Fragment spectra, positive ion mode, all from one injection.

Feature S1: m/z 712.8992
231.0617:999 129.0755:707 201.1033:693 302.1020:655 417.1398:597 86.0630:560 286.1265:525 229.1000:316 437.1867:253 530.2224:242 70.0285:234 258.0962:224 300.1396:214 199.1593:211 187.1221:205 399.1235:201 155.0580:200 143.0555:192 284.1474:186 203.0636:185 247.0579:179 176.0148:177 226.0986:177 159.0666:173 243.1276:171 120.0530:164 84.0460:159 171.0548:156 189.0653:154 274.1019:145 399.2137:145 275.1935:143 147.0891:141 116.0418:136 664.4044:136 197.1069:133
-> By mass alone: 159.0666 C8H7N4+, 70.0285 C3H4NO+. Formula: undetermined. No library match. Elutes at 4.5 min.

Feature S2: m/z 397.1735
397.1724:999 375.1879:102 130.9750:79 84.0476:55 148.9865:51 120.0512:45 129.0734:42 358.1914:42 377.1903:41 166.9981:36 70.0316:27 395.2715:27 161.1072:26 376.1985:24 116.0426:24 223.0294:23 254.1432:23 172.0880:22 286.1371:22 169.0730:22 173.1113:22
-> Best ion formula, uncertain: C20H26N2NaO5+. This scan alone may not settle the call. Elutes at 4.6 min.

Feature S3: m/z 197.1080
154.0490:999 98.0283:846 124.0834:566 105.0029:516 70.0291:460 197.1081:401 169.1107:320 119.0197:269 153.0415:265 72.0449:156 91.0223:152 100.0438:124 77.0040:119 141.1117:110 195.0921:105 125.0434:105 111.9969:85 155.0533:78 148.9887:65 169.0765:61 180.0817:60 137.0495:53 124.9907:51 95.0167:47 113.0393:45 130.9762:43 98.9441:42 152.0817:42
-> By mass alone: 169.0765 C11H9N2+. Formula: undetermined. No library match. Elutes at 4.7 min.

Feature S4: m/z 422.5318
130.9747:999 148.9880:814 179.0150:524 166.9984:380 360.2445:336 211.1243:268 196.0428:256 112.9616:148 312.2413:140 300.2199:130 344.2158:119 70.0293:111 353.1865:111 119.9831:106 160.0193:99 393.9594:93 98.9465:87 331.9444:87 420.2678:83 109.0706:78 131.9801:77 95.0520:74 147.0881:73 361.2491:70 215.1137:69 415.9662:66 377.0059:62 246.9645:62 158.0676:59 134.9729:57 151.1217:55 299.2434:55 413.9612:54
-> Likely inorganic or metal-containing ion. This scan alone may not settle the call. Elutes at 5.1 min.

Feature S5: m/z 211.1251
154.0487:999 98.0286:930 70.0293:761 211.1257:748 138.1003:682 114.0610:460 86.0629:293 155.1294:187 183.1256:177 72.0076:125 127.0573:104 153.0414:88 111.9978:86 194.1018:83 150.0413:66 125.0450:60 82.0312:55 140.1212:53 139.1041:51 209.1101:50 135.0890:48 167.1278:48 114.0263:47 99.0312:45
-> Formula: undetermined. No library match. Elutes at 5.2 min.

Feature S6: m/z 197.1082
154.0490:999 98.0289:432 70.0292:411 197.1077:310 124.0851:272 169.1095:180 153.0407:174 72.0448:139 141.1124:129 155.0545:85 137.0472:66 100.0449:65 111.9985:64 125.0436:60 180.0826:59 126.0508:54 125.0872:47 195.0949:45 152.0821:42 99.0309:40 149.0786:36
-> Formula: undetermined. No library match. Elutes at 5.3 min.

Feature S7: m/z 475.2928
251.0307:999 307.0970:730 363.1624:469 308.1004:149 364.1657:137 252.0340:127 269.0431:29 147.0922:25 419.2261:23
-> Best ion formula, uncertain: C26H35N8O+. This ion alone may not settle the call. Some main peaks are unassigned, so the spectrum may be mixed. Elutes at 5.7 min.

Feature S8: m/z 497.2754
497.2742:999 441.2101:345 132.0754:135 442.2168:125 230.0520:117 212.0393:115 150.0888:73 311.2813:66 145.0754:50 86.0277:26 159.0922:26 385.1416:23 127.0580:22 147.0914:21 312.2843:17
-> Best ion formula, uncertain: C26H34N8NaO+. This scan alone may not settle the call. Elutes at 5.7 min.

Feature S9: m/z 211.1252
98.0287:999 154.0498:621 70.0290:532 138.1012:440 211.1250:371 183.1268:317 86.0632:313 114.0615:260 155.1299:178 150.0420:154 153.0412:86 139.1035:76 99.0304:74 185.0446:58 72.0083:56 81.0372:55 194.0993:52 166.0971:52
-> Formula: undetermined. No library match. Elutes at 5.9 min.

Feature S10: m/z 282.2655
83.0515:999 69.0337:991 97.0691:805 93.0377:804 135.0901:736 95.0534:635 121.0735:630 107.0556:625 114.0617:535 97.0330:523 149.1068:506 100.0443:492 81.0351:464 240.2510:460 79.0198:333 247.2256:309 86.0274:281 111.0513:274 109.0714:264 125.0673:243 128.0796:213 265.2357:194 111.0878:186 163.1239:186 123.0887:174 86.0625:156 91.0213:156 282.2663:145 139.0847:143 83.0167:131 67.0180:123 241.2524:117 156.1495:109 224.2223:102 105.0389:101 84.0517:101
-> By mass alone: 156.1495 C8H18N3+, 69.0337 C4H5O+, 67.0180 C4H3O+. Formula: undetermined. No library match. Elutes at 6.0 min.

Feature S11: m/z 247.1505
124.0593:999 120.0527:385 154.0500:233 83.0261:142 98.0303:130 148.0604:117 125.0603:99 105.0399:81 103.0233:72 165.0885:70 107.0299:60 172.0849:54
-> Formula: undetermined. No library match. Elutes at 6.1 min.

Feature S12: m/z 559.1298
559.1273:999[C26H25ClN6NaO3S+ (precursor)] 223.0439:180 299.0517:126[C20H11OS+] 284.9966:108 225.0294:100 301.0418:100 357.0588:96[C22H13O3S+] 356.0611:81 311.2853:80 283.0360:80 194.9843:78 227.0204:74 285.9948:71 286.9960:70 300.0479:67[C19H10NOS+] 302.0529:66[C15H9N3NaO3+] 358.0586:65 266.9802:51
-> Best ion formula, uncertain: C26H25ClN6NaO3S+. This scan alone may not settle the call. Elutes at 6.2 min.
Ranked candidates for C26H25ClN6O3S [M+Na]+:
  N#CCCN(C1CCCC1)S(=O)(=O)c1ccc(Nc2ncc3c(n2)-c2ccc(Cl)cc2NC(=O)C3)cc1 8%
  [C-]#[N+]CCN(C1CCCC1)S(=O)(=O)c1ccc(Nc2ncc3c(n2)-c2ccc(Cl)cc2NC(=O)C3)cc1 3%
  none of these 89%

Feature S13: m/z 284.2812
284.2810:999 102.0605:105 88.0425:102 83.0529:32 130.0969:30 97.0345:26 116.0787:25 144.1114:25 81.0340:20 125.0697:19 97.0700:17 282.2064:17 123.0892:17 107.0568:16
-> By mass alone: 81.0340 C5H5O+. Formula: undetermined. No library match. Elutes at 6.4 min.

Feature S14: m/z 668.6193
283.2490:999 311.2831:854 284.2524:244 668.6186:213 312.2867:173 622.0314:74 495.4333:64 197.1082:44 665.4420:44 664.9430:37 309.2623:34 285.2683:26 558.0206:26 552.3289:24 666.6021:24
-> Best ion formula, uncertain: C41H82NO5+. This scan alone may not settle the call. Elutes at 6.6 min.

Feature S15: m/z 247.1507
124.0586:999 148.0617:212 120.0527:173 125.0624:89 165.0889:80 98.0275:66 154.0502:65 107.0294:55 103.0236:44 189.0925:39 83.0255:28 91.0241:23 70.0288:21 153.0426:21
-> Formula: undetermined. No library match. Elutes at 6.7 min.

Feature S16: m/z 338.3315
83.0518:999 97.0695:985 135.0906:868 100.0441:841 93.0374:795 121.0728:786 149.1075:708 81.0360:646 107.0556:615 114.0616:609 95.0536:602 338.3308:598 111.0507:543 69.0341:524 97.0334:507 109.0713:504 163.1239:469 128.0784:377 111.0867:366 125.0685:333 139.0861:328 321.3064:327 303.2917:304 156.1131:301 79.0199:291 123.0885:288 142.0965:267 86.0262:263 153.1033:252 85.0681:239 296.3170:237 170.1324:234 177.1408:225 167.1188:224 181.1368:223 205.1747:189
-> Formula: undetermined. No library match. Elutes at 6.8 min.

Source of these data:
Sample origin: Staphylococcus sp.
Acquired on: impact HD
Study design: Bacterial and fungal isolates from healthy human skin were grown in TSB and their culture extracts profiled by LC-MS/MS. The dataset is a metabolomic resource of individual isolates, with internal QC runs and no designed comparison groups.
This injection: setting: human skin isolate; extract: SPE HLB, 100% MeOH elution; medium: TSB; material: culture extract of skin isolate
Title: Human Skin Microbiome Isolates
MassIVE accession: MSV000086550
